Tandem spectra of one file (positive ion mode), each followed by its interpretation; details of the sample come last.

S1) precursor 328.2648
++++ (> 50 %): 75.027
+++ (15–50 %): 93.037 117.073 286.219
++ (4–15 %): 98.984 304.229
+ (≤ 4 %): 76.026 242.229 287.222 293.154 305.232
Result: Mass differences fit C3H6 to 286.219. Tentative formulas, best first: C19H38NOS+, score 0.29. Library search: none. Observed at 9.9 min.

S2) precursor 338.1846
++++ (> 50 %): 211.135 [C15H17N+•]
+++ (15–50 %): 210.127 [C15H16N+] 270.123 [C15H16N3O2+ (C5H8 lost)] 338.184 [C20H24N3O2+ precursor]
++ (4–15 %): 69.070 [C5H9+] 171.091 [C11H11N2+] 196.112 [C14H14N+] 212.139 282.122
+ (≤ 4 %): 67.055 81.070 95.086 131.085 155.072 170.083 198.128 199.087 266.090 270.149 271.128 284.330 320.137
Result: Likely formula C20H23N3O2 ([M+H]+, ion C20H24N3O2+). Estimated probability 0.82. Observed at 10.0 min.

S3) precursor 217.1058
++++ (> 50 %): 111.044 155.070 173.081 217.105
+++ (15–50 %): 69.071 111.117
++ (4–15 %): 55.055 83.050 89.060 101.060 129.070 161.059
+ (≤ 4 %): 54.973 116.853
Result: Tentative formulas, best first: C10H17O5+, score 0.75. Top candidate: [M+H]+ of C10H16O5. Assuming C10H17O5+: fragment formulas: 173.081 C8H13O4+, 155.070 C8H11O3+, 111.117 C8H15+, 111.044 C6H7O2+, 101.060 C5H9O2+, 89.060 C4H9O2+, 83.050 C5H7O+, 69.071 C5H9+, 55.055 C4H7+. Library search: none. Observed at 10.1 min.

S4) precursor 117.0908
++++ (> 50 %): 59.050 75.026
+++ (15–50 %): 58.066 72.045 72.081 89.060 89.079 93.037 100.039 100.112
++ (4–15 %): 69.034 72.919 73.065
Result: Best ion formula, uncertain: C6H13O2+. Much of the strong signal is not assigned to this ion. Observed at 10.0 min.

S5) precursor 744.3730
++++ (> 50 %): 121.065 [C8H9O+]
+++ (15–50 %): 199.086 [C12H11N2O+] 355.163 [C18H21N5O3+•]
++ (4–15 %): 147.080 [C10H11O+] 160.076 [C10H10NO+] 294.149 [C19H20NO2+] 337.152 [C15H21N4O5+] 353.184 406.248 [C25H32N3O2+]
+ (≤ 4 %): 213.103 215.117 266.190 282.184 321.158 335.172 338.187 367.831 473.123 493.683 498.344 518.217 594.471
Result: Best ion formula, uncertain: C44H50N5O6+. Estimated probability 0.66. Observed at 9.9 min.

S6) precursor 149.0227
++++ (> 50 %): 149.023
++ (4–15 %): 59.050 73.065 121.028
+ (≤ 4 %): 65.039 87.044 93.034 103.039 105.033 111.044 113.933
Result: Composition C8H5O3+; not identified further. May be an in-source fragment. Observed at 9.8 min.

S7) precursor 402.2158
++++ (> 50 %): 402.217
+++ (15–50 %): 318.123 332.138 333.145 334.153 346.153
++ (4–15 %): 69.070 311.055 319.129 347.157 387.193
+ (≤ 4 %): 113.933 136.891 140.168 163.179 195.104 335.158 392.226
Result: Composition C25H28N3O2+; not identified further. A better scan would help confirm this. Observed at 10.0 min.

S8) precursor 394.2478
++++ (> 50 %): 198.127 [C14H16N+] 266.190 [C19H24N+] 270.122 [C15H16N3O2+] 338.184
+++ (15–50 %): 130.065 [C9H8N+] 210.127 [C15H16N+] 211.135 [C15H17N+•] 339.187
++ (4–15 %): 69.070 [C5H9+] 155.011 199.132 257.111 258.122 [C14H16N3O2+] 267.194 269.109 282.123 [C16H16N3O2+] 337.173
+ (≤ 4 %): 212.141 256.107 268.107 271.128 325.171
Result: Likely formula C24H31N3O2 ([M+H]+, ion C24H32N3O2+). Estimated probability 0.99. Observed at 10.0 min.
Candidates for C24H31N3O2 [M+H]+, with the chance of each: tardioxopiperazine A, C=CC(C)(C)c1[nH]c2ccc(CC=C(C)C)cc2c1CC1N=C(O)C(C)N=C1O, p=24%; C=CC(C)(C)c1[nH]c2c(CC=C(C)C)cccc2c1CC1NC(=O)C(C)NC1=O, p=20%; CC(C)=CCC12CC3C(=O)NC(C)C(=O)N3C1(CC=C(C)C)Nc1ccccc12, p=5%; CC(C)=CCN1c2ccccc2C2(CC=C(C)C)CC3C(=O)NC(C)C(=O)N3C12, p=4%; other, p=47%

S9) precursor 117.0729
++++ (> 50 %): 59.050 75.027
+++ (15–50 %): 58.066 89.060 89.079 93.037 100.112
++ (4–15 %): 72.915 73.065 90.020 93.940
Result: Best ion formula, uncertain: C6H13S+. A better scan would help confirm this. Much of the strong signal is not assigned to this ion. Observed at 9.9 min.

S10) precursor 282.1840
++++ (> 50 %): 282.184 [C19H24NO+ precursor]
+++ (15–50 %): 196.112 [C14H14N+ (C5H10O lost)] 210.128 [C15H16N+ (C4H8O lost)] 211.135 [C15H17N+•] 214.123 [C14H16NO+ (C5H8 lost)] 254.057
++ (4–15 %): 149.023 150.027 151.028 197.118 212.144 [C15H18N+ (C4H6O lost)] 226.062 267.161 [C18H21NO+•]
+ (≤ 4 %): 131.967
Result: Likely formula C19H23NO ([M+H]+, ion C19H24NO+). Estimated probability 0.70. Observed at 9.8 min.

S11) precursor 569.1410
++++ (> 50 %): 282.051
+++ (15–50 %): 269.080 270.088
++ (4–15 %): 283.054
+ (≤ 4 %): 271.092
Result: Tentative formulas, best first: C32H25O10+, score 0.22. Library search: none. Observed at 9.9 min.

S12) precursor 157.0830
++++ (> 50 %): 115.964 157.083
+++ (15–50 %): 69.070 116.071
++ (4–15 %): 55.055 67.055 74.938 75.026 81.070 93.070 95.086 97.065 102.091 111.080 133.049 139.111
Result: Composition C6H14NaO3+; not identified further. This ion alone may not settle the call. Much of the strong signal is not assigned to this ion. Observed at 10.0 min.

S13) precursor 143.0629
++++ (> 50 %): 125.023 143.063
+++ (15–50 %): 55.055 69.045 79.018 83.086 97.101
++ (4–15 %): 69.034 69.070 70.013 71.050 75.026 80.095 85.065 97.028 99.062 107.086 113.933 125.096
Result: Best ion formula, uncertain: C6H11N2S+. The call may need more than this one scan. Observed at 9.9 min.

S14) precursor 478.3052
++++ (> 50 %): 338.184 406.248 [C25H32N3O2+ (C4H8O lost)]
+++ (15–50 %): 198.127 [C14H16N+] 266.189 [C19H24N+] 270.123 [C15H16N3O2+] 282.184 [C19H24NO+] 334.251 [C21H34O3+•]
++ (4–15 %): 69.070 [C5H9+] 128.058 210.127 [C15H16N+] 211.135 214.123 [C14H16NO+] 226.122 [C15H16NO+] 264.174 [C19H22N+] 265.179 278.189 [C20H24N+] 279.197 [C17H27O3+] 282.124 [C16H16N3O2+] 324.169 [C19H22N3O2+] 336.169 [C20H22N3O2+] 354.180 [C20H24N3O3+]
+ (≤ 4 %): 258.124
Result: Composition C29H40N3O3+; not identified further. Estimated probability 1.00. Observed at 10.0 min.

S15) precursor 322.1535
++++ (> 50 %): 69.070 [C5H9+] 254.092 [C14H12N3O2+ (C5H8 lost)] 266.092 [C15H12N3O2+ (C4H8 lost)]
+++ (15–50 %): 226.097 [C13H12N3O+ (C6H8O lost)] 253.084 [C14H11N3O2+•]
++ (4–15 %): 155.060 [C10H7N2+] 238.098 [C14H12N3O+ (C5H8O lost)] 255.095 267.095 322.153 [C19H20N3O2+ precursor]
+ (≤ 4 %): 70.074 157.076 185.071 223.123 227.101 236.082 306.124 307.126
Result: [M+H]+ of C19H19N3O2; best candidate, uncertain: C=CC(C)(C)c1[nH]c2ccccc2c1C=c1nc(O)c(=C)[nH]c1=O. Estimated probability 0.70. Observed at 9.8 min.
Candidates for C19H19N3O2 [M+H]+, with the chance of each: C=CC(C)(C)c1[nH]c2ccccc2c1C=c1nc(O)c(=C)[nH]c1=O, p=70%; other, p=30%

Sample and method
The study covers: Bacteria, Fungi
Mass spectrometer: Q Exactive Plus
Setting: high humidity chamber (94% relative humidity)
Material: building material coupon swab
Title: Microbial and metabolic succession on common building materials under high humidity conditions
